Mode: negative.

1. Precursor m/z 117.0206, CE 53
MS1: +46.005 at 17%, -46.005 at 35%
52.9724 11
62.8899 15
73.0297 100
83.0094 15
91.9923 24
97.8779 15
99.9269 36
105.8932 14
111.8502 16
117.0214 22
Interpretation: Losses from the precursor: CO2 to 73.0297. Fragments with one fitting formula: 73.0297 C3H5O2-. Formula: undetermined. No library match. tR 25.7 min.

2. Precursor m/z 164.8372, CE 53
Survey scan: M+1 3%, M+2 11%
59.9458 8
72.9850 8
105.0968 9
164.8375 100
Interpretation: Reads as inorganic or metal-containing ion. A better scan would help confirm this. Confidence 0.78. tR 25.7 min.

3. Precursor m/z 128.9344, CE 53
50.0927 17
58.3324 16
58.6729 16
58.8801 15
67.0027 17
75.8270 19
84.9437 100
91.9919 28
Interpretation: Reads as inorganic or metal-containing ion. Confidence 0.80. The spectrum may be mixed. tR 25.7 min.

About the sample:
Mass spectrometer: Thermo Q Exactive Orbitrap
Preparation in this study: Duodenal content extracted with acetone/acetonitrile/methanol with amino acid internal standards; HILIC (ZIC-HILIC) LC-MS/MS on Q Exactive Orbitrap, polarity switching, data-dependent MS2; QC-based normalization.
Sample: run type: pooled QC; chromatography: HILIC; Merck SeQuant ZIC-HILIC (150 x 2.1 mm, 5 µm); material: Duodenum; sample source: Quality Control; treatment group: Quality Control
Project: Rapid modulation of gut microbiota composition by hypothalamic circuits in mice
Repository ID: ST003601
